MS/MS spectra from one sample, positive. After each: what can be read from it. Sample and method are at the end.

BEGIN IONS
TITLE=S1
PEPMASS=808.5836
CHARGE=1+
81.0700 3
86.0964 21 C5H12N+
95.0855 5 C7H11+
124.9995 4
146.9815 25 C2H5NaO4P+
184.0732 100
603.5314 4
625.5175 15
749.5038 9
808.5834 10 C44H84NNaO8P+ precursor
END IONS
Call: Best ion formula, uncertain: C44H84NNaO8P+. Observed at 7.9 min.

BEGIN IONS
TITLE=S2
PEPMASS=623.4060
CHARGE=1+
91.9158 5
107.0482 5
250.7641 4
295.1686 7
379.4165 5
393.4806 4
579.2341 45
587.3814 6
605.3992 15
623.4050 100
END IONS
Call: Composition C40H56NaO4+; not identified further. This scan alone may not settle the call. Observed at 6.2 min.

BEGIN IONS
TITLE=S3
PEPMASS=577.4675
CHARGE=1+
81.0699 45 C6H9+
83.0856 45 C6H11+
95.0855 57 C7H11+
97.1011 100 C7H13+
109.1011 31 C8H13+
111.1167 52 C8H15+
123.1166 28 C9H15+
137.1322 16 C10H17+
361.3827 22
379.3927 62 C26H51O+
END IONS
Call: Likely CC(O)CCCCCCCCCCCCCCCCCCCCCC(O)CCOC1OC(CO)C(O)C(O)C1O or a close isomer (C32H64O8, [M+H]+). Class: Fatty Acyls. Observed at 6.2 min.
Ranked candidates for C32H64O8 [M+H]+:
CC(O)CCCCCCCCCCCCCCCCCCCCCC(O)CCOC1OC(CO)C(O)C(O)C1O (0.77)
other (0.23)

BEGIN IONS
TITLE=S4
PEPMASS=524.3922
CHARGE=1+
75.0443 4 C3H7O2+
89.9576 3
93.0546 6 C3H9O3+
104.1070 10 C5H14NO+
115.9315 4
152.9628 3
219.0507 4
421.3288 14 C24H46NaO4+
437.3233 100 C24H46NaO5+ (loss of C4H9NO)
524.3923 51 C28H55NNaO6+ precursor
END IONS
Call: Best ion formula, uncertain: C28H55NNaO6+. This scan alone may not settle the call. Observed at 6.2 min.

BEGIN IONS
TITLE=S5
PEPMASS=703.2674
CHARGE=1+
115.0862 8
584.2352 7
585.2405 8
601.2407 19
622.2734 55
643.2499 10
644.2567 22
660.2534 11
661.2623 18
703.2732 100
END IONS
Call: Candidate ion formulas, none certain: C33H38F3N6O8+ (93% of fragment height). If right, neutral C33H37F3N6O8, [M+H]+. If C33H38F3N6O8+: fragments: 643.2499 C31H34F3N6O6+, 584.2352 C31H33F3N3O5+, 115.0862 C5H11N2O+. Observed at 7.8 min.

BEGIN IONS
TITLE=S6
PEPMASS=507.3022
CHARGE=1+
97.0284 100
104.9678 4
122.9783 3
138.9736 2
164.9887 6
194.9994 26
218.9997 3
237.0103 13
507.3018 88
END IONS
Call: Low-mass fragments fit 97.0284 C5H5O2+. Candidate ion formulas, none certain: C22H43N4O9+ (82% of fragment height). Observed at 6.3 min.

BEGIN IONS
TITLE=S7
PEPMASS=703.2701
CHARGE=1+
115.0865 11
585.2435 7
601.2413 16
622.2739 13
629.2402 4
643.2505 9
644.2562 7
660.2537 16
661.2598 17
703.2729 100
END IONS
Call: Losses from the precursor: C2H2O to 661.2598, C2H4O2 to 643.2505. Candidate ion formulas, none certain: C40H46BrF2N2O2+ (91% of fragment height). If right, neutral C40H45BrF2N2O2, [M+H]+. If C40H46BrF2N2O2+: assigned ions: 661.2598 C38H44BrF2N2O+, 643.2505 C38H42BrF2N2+, 629.2402 C38H43BrFO2+, 601.2413 C35H42BrN2O2+, 115.0865 C5H11N2O+. Observed at 7.8 min.

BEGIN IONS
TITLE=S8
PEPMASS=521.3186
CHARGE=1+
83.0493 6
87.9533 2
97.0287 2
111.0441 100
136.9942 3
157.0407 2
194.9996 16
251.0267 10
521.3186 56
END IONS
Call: Low-mass fragments fit 111.0441 C6H7O2+, 83.0493 C5H7O+. Observed at 7.3 min.

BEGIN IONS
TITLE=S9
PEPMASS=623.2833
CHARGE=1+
476.2182 12 C27H30N3O5+
531.2375 14 C33H31N4O3+ (loss of C3H8O3)
537.2292 8
545.2548 17 C34H33N4O3+ (loss of C2H6O3)
555.2361 26 C32H33N3O6+•
559.2319 5 C34H31N4O4+ (loss of C2H8O2)
563.2616 19
565.3637 15
591.2584 11 C35H35N4O5+ (loss of CH4O)
623.2835 100 C36H39N4O6+ precursor
END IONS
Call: Best ion formula, uncertain: C36H39N4O6+. This scan alone may not settle the call. Observed at 7.6 min.
Ranked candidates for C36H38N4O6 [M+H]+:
COC(=O)CCC1=C(C)C2=NC1=CC1=NC(=CC3=NC(=Cc4[nH]c(c(=C(C)O)c4C)=C2)C(C(C)=O)=C3C)C(C)=C1CCC(=O)OC (0.12)
CC=C1c2cc3[nH]c4c(c3C)C(=O)C(C(=O)OC)c4c3nc(cc4[nH]c(cc(n2)C1C)c(C(C)=O)c4C)C(C)C3CCC(=O)OC (0.04)
COC(=O)CCC1=C(C)c2cc3nc(cc4[nH]c(cc5[nH]c(cc1n2)c(CCC(=O)OC)c5C)c(CC=O)c4C)C(CC=O)=C3C (0.03)
other (0.81)

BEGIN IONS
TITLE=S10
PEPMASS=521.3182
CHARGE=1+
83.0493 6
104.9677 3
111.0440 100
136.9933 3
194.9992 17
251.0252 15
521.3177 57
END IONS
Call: Low-mass fragments fit 111.0440 C6H7O2+, 83.0493 C5H7O+. Observed at 7.2 min.

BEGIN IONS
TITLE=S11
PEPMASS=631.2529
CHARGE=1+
511.2484 5
537.2271 30
543.2747 5
555.2372 20
572.2369 4
581.2158 51
587.2646 23 C34H36N4NaO4+ (loss of CO2)
599.2279 7 C34H32N4NaO5+ (loss of CH4O)
613.2408 15 C35H34N4NaO5+ (loss of H2O)
631.2534 100 C35H36N4NaO6+ precursor
END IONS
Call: Best ion formula, uncertain: C35H36N4NaO6+. Another ion of the same compound would help confirm this. Observed at 6.9 min.

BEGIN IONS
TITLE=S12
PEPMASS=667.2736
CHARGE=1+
471.1807 7
497.1931 5 C26H29N2O8+
557.2173 100
559.2023 6
580.2662 6
585.2124 13 C35H29N4O5+ (loss of C2H10O3)
589.2426 10 C35H33N4O5+ (loss of C2H6O3)
617.2424 19
649.2660 56 C37H37N4O7+ (loss of H2O)
667.2760 26 C37H39N4O8+ precursor
END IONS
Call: Ion C37H39N4O8+, likely [M+H]+ of C37H38N4O8; structure open. Class: Tetrapyrroles and derivatives. Observed at 7.5 min.

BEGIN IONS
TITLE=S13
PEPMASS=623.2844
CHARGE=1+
476.2159 7 C27H30N3O5+
515.2443 4
521.2534 8 C32H33N4O3+
531.2388 13 C33H31N4O3+ (loss of C3H8O3)
545.2512 14 C31H35N3O6+•
559.2344 6 C34H31N4O4+ (loss of C2H8O2)
563.2653 61 C34H35N4O4+ (loss of C2H4O2)
565.3629 7
591.2581 10 C35H35N4O5+ (loss of CH4O)
623.2834 100 C36H39N4O6+ precursor
END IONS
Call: Ion C36H39N4O6+, likely [M+H]+ of C36H38N4O6; structure open. Class: Tetrapyrroles and derivatives. This scan alone may not settle the call. Observed at 7.5 min.
Ranked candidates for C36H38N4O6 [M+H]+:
COC(=O)CCC1=C(C)C2=NC1=CC1=NC(=CC3=NC(=Cc4[nH]c(c(=C(C)O)c4C)=C2)C(C(C)=O)=C3C)C(C)=C1CCC(=O)OC (0.16)
CC=C1c2cc3[nH]c4c(c3C)C(=O)C(C(=O)OC)c4c3nc(cc4[nH]c(cc(n2)C1C)c(C(C)=O)c4C)C(C)C3CCC(=O)OC (0.06)
COC(=O)CCC1=C(C)c2cc3nc(cc4[nH]c(cc5[nH]c(cc1n2)c(CCC(=O)OC)c5C)c(CC=O)c4C)C(CC=O)=C3C (0.04)
other (0.74)

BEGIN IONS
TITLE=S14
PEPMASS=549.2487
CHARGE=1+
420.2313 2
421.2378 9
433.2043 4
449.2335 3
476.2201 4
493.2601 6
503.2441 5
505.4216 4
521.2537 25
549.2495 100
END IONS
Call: Losses from the precursor: CO to 521.2537, CH2O2 to 503.2441. Candidate ion formulas, none certain: C33H33N4O4+ (81% of fragment height). Observed at 7.6 min.

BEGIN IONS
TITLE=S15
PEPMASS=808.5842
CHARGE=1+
86.0965 29 C5H12N+
95.0856 7 C7H11+
124.9995 6
146.9816 34 C2H5NaO4P+
184.0732 100
201.0732 49 C7H14NaO5+
589.4014 12 C33H59NaO5P+
625.5126 15
749.5083 12 C41H75NaO8P+ (loss of C3H9N)
767.4892 15
END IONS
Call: Best ion formula, uncertain: C44H84NNaO8P+. Class: Glycerophospholipids. This scan alone may not settle the call. Observed at 7.5 min.

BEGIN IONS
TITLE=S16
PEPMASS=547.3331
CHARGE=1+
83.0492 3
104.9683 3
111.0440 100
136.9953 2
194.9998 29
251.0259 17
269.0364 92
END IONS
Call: Low-mass fragments fit 111.0440 C6H7O2+. Candidate ion formulas, none certain: C35H48O3P+ (84% of fragment height). If right, neutral C35H47O3P, [M+H]+. Observed at 7.2 min.

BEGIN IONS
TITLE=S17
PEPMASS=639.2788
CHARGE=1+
465.2275 8
492.2137 11 C27H30N3O6+
503.2458 8
521.2518 6
537.2487 22 C32H33N4O4+
552.2659 5
565.2441 81 C33H33N4O5+ (loss of C3H6O2)
580.2670 13
593.2112 5
639.2799 100 C36H39N4O7+ precursor
END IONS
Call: Best ion formula, uncertain: C36H39N4O7+. Observed at 7.8 min.

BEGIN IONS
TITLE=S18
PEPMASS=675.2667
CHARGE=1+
428.1834 10
442.2004 11 C28H28NO4+
469.1869 21
513.1760 13
557.2391 100
588.2580 51 C34H38NO8+ (loss of CHN3O2)
615.2449 22 C33H35N4O8+ (loss of C2H4O2)
616.2473 31
643.2391 24 C34H35N4O9+ (loss of CH4O)
675.2720 13 C35H39N4O10+ precursor
END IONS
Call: Best ion formula, uncertain: C35H39N4O10+. Observed at 6.6 min.

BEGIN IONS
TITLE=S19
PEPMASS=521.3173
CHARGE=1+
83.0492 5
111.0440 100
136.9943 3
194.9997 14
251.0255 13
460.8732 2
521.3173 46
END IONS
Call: Low-mass fragments fit 111.0440 C6H7O2+, 83.0492 C5H7O+. Observed at 7.2 min.

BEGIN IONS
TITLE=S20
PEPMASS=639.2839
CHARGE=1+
458.2115 8 C32H28NO2+
519.2385 5
532.1889 6 C34H28O6+•
537.2512 5
552.2739 14 C35H38NO5+ (loss of CHN3O2)
565.2428 5 C33H33N4O5+ (loss of C3H6O2)
579.2615 9 C34H35N4O5+ (loss of C2H4O2)
607.2564 12 C35H35N4O6+ (loss of CH4O)
621.2697 22 C36H37N4O6+ (loss of H2O)
639.2831 100 C36H39N4O7+ precursor
END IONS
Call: Best ion formula, uncertain: C36H39N4O7+. This scan alone may not settle the call. Observed at 7.6 min.
Ranked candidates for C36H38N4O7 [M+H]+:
C=Cc1c2[nH]c(c1C)C=C1NC(=C3c4[nH]c(c(CO)c4C(=O)C3C(=O)OC)C=c3[nH]c(c(C=O)c3CC)=C2)C(CCC(=O)OC)C1C (0.27)
C=Cc1c2[nH]c(c1CO)C=C1NC(=C3c4[nH]c(c(C)c4C(=O)C3C(=O)OC)C=c3[nH]c(c(C=O)c3CC)=C2)C(CCC(=O)OC)C1C (0.09)
other (0.64)

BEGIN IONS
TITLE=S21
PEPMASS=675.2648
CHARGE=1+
442.1982 11 C23H28N3O6+
469.1863 20
513.1763 16
525.2153 7
557.2388 100
587.2140 9 C31H31N4O8+ (loss of C4H8O2)
588.2573 30
615.2457 25 C33H35N4O8+ (loss of C2H4O2)
616.2466 18
643.2366 46 C34H35N4O9+ (loss of CH4O)
END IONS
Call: Best ion formula, uncertain: C35H39N4O10+. Observed at 6.5 min.

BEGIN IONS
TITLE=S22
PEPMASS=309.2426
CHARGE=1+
79.0544 19 C6H7+
81.0336 20 C5H5O+
81.0699 31 C6H9+
93.0698 29 C7H9+
95.0490 32 C6H7O+
107.0852 24 C8H11+
109.1015 21 C8H13+
133.1010 20 C10H13+
151.1115 49 C10H15O+
277.2162 100 C18H29O2+ (loss of CH4O)
END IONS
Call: Probably FA 18:3;O methyl ester, C19H32O3, as [M+H]+. Observed at 6.5 min.

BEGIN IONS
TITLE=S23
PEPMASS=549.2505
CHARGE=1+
421.2386 4
448.2227 4
461.1962 6 C29H25N4O2+ (loss of C4H8O2)
476.2195 19 C30H28N4O2+•
477.2645 23 C31H33N4O+ (loss of C2O3)
503.2437 35 C32H31N4O2+ (loss of CH2O2)
505.2588 10 C32H33N4O2+ (loss of CO2)
521.2542 24 C32H33N4O3+ (loss of CO)
531.2395 3 C33H31N4O3+ (loss of H2O)
549.2491 100 C33H33N4O4+ precursor
END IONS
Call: Best ion formula, uncertain: C33H33N4O4+. Observed at 7.8 min.
Ranked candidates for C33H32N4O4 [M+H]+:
C=Cc1c(C)c2cc3nc4c5c6[nH]c(cc7nc(cc1[nH]2)C(C)=C7CC)c(C)c6C(=O)OC5(O)C(=O)CCC4C3C (0.09)
C=CC1=C(C)c2cc3[nH]c(c4c5[nH]c(cc6nc(cc1n2)C(C)=C6CC)c(C)c5C(=O)OC4=O)C(CCC=O)C3C (in silico) (0.05)
other (0.86)

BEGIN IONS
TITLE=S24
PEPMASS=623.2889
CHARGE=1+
232.9547 3
475.2147 3
477.2291 4 C30H29N4O2+
521.2546 9 C32H33N4O3+
546.2600 6 C31H36N3O6+ (loss of C5H3N)
550.2568 4
563.2646 27 C34H35N4O4+ (loss of C2H4O2)
581.2784 5
606.2859 4 C36H38N4O5+•
623.2874 100 C36H39N4O6+ precursor
END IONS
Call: Best ion formula, uncertain: C36H39N4O6+. This scan alone may not settle the call. Observed at 7.3 min.
Ranked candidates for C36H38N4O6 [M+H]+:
COC(=O)CCC1=C(C)C2=NC1=CC1=NC(=CC3=NC(=Cc4[nH]c(c(=C(C)O)c4C)=C2)C(C(C)=O)=C3C)C(C)=C1CCC(=O)OC (0.14)
CC=C1c2cc3[nH]c4c(c3C)C(=O)C(C(=O)OC)c4c3nc(cc4[nH]c(cc(n2)C1C)c(C(C)=O)c4C)C(C)C3CCC(=O)OC (0.05)
COC(=O)CCC1=C(C)c2cc3nc(cc4[nH]c(cc5[nH]c(cc1n2)c(CCC(=O)OC)c5C)c(CC=O)c4C)C(CC=O)=C3C (0.03)
other (0.78)

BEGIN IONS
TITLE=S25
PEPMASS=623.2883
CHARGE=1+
476.2208 7 C32H30NO3+
485.2332 5
515.2449 5
521.2553 7 C32H33N4O3+
531.2403 14
545.2565 11
563.2650 33 C34H35N4O4+ (loss of C2H4O2)
565.3633 7
591.2583 12 C35H35N4O5+ (loss of CH4O)
623.2853 100 C36H39N4O6+ precursor
END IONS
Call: Ion C36H39N4O6+, likely [M+H]+ of C36H38N4O6; structure open. Class: Tetrapyrroles and derivatives. This scan alone may not settle the call. Observed at 7.5 min.
Ranked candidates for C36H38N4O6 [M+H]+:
COC(=O)CCC1=C(C)C2=NC1=CC1=NC(=CC3=NC(=Cc4[nH]c(c(=C(C)O)c4C)=C2)C(C(C)=O)=C3C)C(C)=C1CCC(=O)OC (0.16)
CC=C1c2cc3[nH]c4c(c3C)C(=O)C(C(=O)OC)c4c3nc(cc4[nH]c(cc(n2)C1C)c(C(C)=O)c4C)C(C)C3CCC(=O)OC (0.06)
COC(=O)CCC1=C(C)c2cc3nc(cc4[nH]c(cc5[nH]c(cc1n2)c(CCC(=O)OC)c5C)c(CC=O)c4C)C(CC=O)=C3C (0.04)
other (0.74)

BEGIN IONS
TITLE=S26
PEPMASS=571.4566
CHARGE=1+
81.0700 81 C6H9+
83.0856 37 C6H11+
95.0855 100 C7H11+
97.1012 47 C7H13+
109.1011 66 C8H13+
123.1169 32 C9H15+
135.1166 43 C10H15+
385.3838 43
403.3935 60 C28H51O+
421.4038 49 C28H53O2+
END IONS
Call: Best ion formula, uncertain: C33H63O7+. Observed at 7.9 min.

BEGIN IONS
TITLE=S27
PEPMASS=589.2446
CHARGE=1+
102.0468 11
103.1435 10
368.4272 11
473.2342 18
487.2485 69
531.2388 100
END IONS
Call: Candidate ion formulas, none certain: C22H41N2O16+ (80% of fragment height). Observed at 7.4 min.

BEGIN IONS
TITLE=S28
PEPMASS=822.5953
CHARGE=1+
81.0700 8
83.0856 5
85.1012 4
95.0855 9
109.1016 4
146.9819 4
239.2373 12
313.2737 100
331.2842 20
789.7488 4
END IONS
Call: Low-mass fragments fit 95.0855 C7H11+, 81.0700 C6H9+. Observed at 6.7 min.

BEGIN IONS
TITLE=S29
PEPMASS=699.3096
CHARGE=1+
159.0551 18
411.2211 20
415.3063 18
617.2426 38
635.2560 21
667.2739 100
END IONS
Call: Candidate ion formulas, none certain: C34H48N2NaO12+ (100% of fragment height). Observed at 6.4 min.

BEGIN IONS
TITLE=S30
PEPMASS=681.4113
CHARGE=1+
109.1010 7 C8H13+
210.8184 4
288.3132 4
449.2778 7
527.3126 14 C33H44NaO4+
603.3834 11
621.3939 8
681.4124 100 C42H58NaO6+ precursor
END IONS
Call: Likely Fucoxanthin, CC(=O)OC1CC(C)(C)C(=C=CC(C)=CC=CC(C)=CC=CC=C(C)C=CC=C(C)C(=O)CC23OC2(C)CC(O)CC3(C)C)C(C)(O)C1 or a close isomer (C42H58O6, [M+Na]+). Class: Prenol lipids. Observed at 7.1 min.
Ranked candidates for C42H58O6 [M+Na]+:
Fucoxanthin, CC(=O)OC1CC(C)(C)C(=C=CC(C)=CC=CC(C)=CC=CC=C(C)C=CC=C(C)C(=O)CC23OC2(C)CC(O)CC3(C)C)C(C)(O)C1 (0.23)
CC(=O)OC1CC(C)(C)C(=CCC(C)=CC=CC(C)=CC=CC=C(C)C=CC=C(C)C(=O)CC23OC2(C)CC(O)CC32CC2)C(C)(O)C1 (0.06)
CC(=O)OC1CC(C)(C)C(=CCC(C)=CC=CC(C)=CC=CC=C(C)C=CC=C(C)C(=O)CC23OC2(C)CC(O)C2CC23C)C(C)(O)C1 (0.05)
CC(=O)OC1CC(O)C(=C=C(C)C(C)=CC=CC(C)=CC=CC=C(C)C=CC=C(C)C(=O)CC23OC2(C)CC(O)CC3(C)C)C(C)(C)C1 (0.05)
CC(=O)OC1CC(C)(C)C2(C=CC(C)=CC=CC(C)=CC=CC=C(C)C=CC=C(C)C(=O)CC34OC3(C)CC(O)CC4(C)C)OC2(C)C1 (0.05)
other (0.56)

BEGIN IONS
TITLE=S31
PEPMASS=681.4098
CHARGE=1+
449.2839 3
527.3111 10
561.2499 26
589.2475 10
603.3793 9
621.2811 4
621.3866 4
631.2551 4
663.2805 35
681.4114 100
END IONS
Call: Composition C42H58NaO6+; not identified further. This scan alone may not settle the call. Observed at 7.9 min.

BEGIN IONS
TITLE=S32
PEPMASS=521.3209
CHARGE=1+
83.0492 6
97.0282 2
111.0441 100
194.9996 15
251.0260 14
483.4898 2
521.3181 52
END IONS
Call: Low-mass fragments fit 111.0441 C6H7O2+, 83.0492 C5H7O+. Observed at 7.1 min.

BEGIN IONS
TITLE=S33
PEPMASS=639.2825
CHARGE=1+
465.2280 23
480.2530 9 C32H34NO3+
503.2434 20
521.2532 12
537.2474 6
565.2444 100 C33H33N4O5+ (loss of C3H6O2)
580.2668 14
593.2157 9
607.2555 18 C35H35N4O6+ (loss of CH4O)
639.2812 80 C36H39N4O7+ precursor
END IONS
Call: Best ion formula, uncertain: C36H39N4O7+. Observed at 7.7 min.

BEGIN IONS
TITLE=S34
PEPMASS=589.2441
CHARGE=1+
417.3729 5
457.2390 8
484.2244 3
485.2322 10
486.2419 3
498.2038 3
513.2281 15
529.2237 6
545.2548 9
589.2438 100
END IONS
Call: Losses from the precursor: CO2 to 545.2548, C2H4O2 to 529.2237. Observed at 7.7 min.

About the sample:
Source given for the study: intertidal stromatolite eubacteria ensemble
Mass spectrometer: Q Exactive
Preparation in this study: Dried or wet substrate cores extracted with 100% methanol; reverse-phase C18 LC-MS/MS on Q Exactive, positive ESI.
Extract: methanol (100%)
Method: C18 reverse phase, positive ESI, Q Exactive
Core depth: middle
Material: stromatolite substrate core
Time: day 2
Setting: Middle of pool
Data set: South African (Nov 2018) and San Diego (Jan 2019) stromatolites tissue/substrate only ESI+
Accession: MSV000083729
